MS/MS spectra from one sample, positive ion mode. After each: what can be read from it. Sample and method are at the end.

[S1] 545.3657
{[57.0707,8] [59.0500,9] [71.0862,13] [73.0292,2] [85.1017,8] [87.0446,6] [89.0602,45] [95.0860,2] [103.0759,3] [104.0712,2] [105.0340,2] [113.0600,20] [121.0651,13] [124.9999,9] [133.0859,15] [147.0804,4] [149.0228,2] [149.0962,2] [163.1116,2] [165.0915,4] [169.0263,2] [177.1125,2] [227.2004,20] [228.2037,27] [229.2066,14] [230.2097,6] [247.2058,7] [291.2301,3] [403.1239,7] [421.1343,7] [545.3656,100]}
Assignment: Small ions: 121.0651 C8H9O+, 113.0600 C6H9O2+, 103.0759 C5H11O2+, 89.0602 C4H9O2+, 87.0446 C4H7O2+, 85.1017 C6H13+, 71.0862 C5H11+, 59.0500 C3H7O+, 57.0707 C4H9+. Often a marker: 89.0602 (polyethylene glycol unit); isomers are possible. It comes off at 1802 s.

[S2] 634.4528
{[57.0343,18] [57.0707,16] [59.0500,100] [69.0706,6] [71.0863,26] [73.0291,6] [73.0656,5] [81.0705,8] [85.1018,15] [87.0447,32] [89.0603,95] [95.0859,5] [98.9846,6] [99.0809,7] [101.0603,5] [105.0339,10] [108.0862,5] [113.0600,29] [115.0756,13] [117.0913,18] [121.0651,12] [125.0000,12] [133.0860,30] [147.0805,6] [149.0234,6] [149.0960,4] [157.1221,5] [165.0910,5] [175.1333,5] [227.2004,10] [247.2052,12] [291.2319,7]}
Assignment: Small ions: 121.0651 C8H9O+, 117.0913 C6H13O2+, 115.0756 C6H11O2+, 113.0600 C6H9O2+, 101.0603 C5H9O2+, 99.0809 C6H11O+, 89.0603 C4H9O2+, 87.0447 C4H7O2+, 85.1018 C6H13+, 81.0705 C6H9+, 73.0291 C3H5O2+, 71.0863 C5H11+, 69.0706 C5H9+, 59.0500 C3H7O+, 57.0707 C4H9+, 57.0343 C3H5O+. Often a marker: 89.0603 (polyethylene glycol unit); isomers are possible. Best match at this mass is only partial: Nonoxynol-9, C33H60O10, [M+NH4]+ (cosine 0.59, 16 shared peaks). It comes off at 1802 s.

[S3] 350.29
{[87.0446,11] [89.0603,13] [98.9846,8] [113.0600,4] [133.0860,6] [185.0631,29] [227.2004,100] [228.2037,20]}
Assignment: Small ions: 89.0603 C4H9O2+, 87.0446 C4H7O2+. It comes off at 1802 s.

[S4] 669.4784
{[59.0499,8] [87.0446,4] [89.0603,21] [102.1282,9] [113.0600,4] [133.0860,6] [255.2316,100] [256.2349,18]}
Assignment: Small ions: 102.1282 C6H16N+, 89.0603 C4H9O2+, 59.0499 C3H7O+. Often a marker: 89.0603 (polyethylene glycol unit); isomers are possible. It comes off at 1804 s.

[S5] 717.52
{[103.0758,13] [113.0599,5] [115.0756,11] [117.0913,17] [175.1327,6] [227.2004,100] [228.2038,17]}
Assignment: Small ions: 117.0913 C6H13O2+, 115.0756 C6H11O2+, 103.0758 C5H11O2+. It comes off at 1804 s.

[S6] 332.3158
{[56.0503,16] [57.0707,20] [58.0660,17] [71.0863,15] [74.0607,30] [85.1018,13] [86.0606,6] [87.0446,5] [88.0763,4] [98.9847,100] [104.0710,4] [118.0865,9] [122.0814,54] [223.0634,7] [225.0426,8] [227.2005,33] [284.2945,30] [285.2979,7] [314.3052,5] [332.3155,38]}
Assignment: Small ions: 122.0814 C4H12NO3+, 118.0865 C5H12NO2+, 87.0446 C4H7O2+, 86.0606 C4H8NO+, 85.1018 C6H13+, 74.0607 C3H8NO+, 71.0863 C5H11+, 58.0660 C3H8N+, 57.0707 C4H9+, 56.0503 C3H6N+. It comes off at 1805 s.

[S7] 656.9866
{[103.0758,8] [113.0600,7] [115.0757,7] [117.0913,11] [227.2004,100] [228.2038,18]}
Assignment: Small ions: 117.0913 C6H13O2+, 115.0757 C6H11O2+, 113.0600 C6H9O2+, 103.0758 C5H11O2+. It comes off at 1805 s.

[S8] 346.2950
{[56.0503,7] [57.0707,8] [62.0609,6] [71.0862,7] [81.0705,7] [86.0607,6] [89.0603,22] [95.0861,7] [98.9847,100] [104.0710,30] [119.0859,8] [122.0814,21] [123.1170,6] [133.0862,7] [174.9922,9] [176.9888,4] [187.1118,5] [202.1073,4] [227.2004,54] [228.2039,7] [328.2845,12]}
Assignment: Small ions: 123.1170 C9H15+, 122.0814 C4H12NO3+, 119.0859 C9H11+, 104.0710 C4H10NO2+, 95.0861 C7H11+, 89.0603 C4H9O2+, 86.0607 C4H8NO+, 81.0705 C6H9+, 71.0862 C5H11+, 62.0609 C2H8NO+, 57.0707 C4H9+, 56.0503 C3H6N+. Often a marker: 89.0603 (polyethylene glycol unit); isomers are possible. It comes off at 1806 s.

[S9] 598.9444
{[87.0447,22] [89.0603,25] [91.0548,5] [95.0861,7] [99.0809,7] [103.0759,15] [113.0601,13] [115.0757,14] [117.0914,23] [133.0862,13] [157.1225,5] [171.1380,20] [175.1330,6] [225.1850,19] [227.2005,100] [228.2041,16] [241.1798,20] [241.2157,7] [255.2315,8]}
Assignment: Small ions: 117.0914 C6H13O2+, 115.0757 C6H11O2+, 113.0601 C6H9O2+, 103.0759 C5H11O2+, 99.0809 C6H11O+, 95.0861 C7H11+, 89.0603 C4H9O2+, 87.0447 C4H7O2+. Often a marker: 89.0603 (polyethylene glycol unit); isomers are possible. It comes off at 1806 s.

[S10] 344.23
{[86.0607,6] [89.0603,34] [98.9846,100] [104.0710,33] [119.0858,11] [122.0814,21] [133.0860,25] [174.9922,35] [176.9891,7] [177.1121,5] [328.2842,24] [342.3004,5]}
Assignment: Small ions: 122.0814 C4H12NO3+, 119.0858 C9H11+, 104.0710 C4H10NO2+, 89.0603 C4H9O2+, 86.0607 C4H8NO+. Often a marker: 89.0603 (polyethylene glycol unit); isomers are possible. It comes off at 1806 s.

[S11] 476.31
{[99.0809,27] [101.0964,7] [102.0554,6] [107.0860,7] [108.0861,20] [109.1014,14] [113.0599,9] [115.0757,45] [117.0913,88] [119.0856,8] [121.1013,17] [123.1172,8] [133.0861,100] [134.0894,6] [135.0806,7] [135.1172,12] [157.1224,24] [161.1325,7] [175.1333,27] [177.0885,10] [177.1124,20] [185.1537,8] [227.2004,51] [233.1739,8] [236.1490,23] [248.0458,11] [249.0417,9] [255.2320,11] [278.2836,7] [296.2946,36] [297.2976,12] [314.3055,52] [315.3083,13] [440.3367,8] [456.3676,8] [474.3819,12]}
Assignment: Small ions: 135.1172 C10H15+, 123.1172 C9H15+, 121.1013 C9H13+, 119.0856 C9H11+, 117.0913 C6H13O2+, 115.0757 C6H11O2+, 113.0599 C6H9O2+, 109.1014 C8H13+, 107.0860 C8H11+, 102.0554 C4H8NO2+, 101.0964 C6H13O+, 99.0809 C6H11O+. It comes off at 1806 s.

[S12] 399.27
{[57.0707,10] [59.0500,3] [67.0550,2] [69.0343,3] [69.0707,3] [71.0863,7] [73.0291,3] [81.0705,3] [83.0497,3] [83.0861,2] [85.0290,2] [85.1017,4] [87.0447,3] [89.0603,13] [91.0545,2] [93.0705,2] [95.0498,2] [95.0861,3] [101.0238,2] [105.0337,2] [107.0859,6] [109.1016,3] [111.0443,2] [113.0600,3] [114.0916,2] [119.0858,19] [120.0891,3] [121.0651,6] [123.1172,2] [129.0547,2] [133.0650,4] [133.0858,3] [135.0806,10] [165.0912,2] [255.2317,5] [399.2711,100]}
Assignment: Small ions: 123.1172 C9H15+, 121.0651 C8H9O+, 119.0858 C9H11+, 114.0916 C6H12NO+, 113.0600 C6H9O2+, 111.0443 C6H7O2+, 109.1016 C8H13+, 107.0859 C8H11+, 101.0238 C4H5O3+, 95.0861 C7H11+, 95.0498 C6H7O+, 93.0705 C7H9+, 91.0545 C7H7+, 89.0603 C4H9O2+, 87.0447 C4H7O2+, 85.1017 C6H13+, 85.0290 C4H5O2+, 83.0861 C6H11+, 83.0497 C5H7O+, 81.0705 C6H9+, 73.0291 C3H5O2+, 71.0863 C5H11+, 69.0707 C5H9+, 69.0343 C4H5O+, 67.0550 C5H7+, 59.0500 C3H7O+, 57.0707 C4H9+. Often a marker: 89.0603 (polyethylene glycol unit); isomers are possible. It comes off at 1806 s.

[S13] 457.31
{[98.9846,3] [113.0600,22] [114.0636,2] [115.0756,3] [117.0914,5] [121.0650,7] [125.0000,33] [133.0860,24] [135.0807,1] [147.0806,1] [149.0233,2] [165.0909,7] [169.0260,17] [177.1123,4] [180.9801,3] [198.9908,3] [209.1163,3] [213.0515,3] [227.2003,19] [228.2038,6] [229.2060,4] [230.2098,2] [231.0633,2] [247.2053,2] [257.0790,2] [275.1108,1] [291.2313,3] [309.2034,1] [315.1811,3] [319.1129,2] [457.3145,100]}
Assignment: Small ions: 121.0650 C8H9O+, 117.0914 C6H13O2+, 115.0756 C6H11O2+, 113.0600 C6H9O2+. It comes off at 1807 s.

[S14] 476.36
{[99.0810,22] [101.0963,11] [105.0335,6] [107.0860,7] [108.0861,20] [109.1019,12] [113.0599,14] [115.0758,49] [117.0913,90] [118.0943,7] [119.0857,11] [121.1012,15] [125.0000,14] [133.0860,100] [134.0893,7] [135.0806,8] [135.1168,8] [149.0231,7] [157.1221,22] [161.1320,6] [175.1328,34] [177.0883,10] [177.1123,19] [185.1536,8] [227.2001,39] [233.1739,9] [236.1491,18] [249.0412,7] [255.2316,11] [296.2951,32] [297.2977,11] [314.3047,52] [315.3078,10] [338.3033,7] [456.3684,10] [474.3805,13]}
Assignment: Small ions: 119.0857 C9H11+, 117.0913 C6H13O2+, 115.0758 C6H11O2+, 113.0599 C6H9O2+, 109.1019 C8H13+, 107.0860 C8H11+, 101.0963 C6H13O+, 99.0810 C6H11O+. It comes off at 1807 s.

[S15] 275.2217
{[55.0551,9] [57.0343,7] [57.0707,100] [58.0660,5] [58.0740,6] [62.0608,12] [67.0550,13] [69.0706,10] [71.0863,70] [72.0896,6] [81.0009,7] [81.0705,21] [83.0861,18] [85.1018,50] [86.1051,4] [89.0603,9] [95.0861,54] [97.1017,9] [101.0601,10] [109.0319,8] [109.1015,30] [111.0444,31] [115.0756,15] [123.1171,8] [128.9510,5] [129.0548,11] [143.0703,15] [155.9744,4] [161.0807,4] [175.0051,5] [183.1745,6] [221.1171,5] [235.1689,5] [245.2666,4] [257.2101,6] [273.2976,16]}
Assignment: Small ions: 115.0756 C6H11O2+, 101.0601 C5H9O2+, 97.1017 C7H13+, 89.0603 C4H9O2+, 85.1018 C6H13+, 83.0861 C6H11+, 71.0863 C5H11+, 69.0706 C5H9+, 67.0550 C5H7+, 62.0608 C2H8NO+, 58.0660 C3H8N+, 57.0707 C4H9+, 57.0343 C3H5O+, 55.0551 C4H7+. It comes off at 1807 s.

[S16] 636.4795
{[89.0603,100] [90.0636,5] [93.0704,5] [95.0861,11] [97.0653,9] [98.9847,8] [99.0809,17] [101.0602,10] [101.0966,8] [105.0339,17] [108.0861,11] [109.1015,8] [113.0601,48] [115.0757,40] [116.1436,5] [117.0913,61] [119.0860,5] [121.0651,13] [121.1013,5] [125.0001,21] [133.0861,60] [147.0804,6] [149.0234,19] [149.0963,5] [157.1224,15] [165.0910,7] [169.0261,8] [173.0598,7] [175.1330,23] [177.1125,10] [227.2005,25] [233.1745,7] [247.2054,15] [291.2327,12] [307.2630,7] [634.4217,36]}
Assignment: Small ions: 121.0651 C8H9O+, 117.0913 C6H13O2+, 115.0757 C6H11O2+, 113.0601 C6H9O2+, 109.1015 C8H13+, 101.0966 C6H13O+, 101.0602 C5H9O2+, 99.0809 C6H11O+, 97.0653 C6H9O+, 95.0861 C7H11+, 93.0704 C7H9+, 89.0603 C4H9O2+. Often a marker: 89.0603 (polyethylene glycol unit); isomers are possible. It comes off at 1809 s.

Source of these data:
Organism: Theonella swinhoei
Instrument: Q Exactive
Preparation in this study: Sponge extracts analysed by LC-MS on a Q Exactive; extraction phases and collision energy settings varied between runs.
Project: Theonella swinhoei (white chemotype)
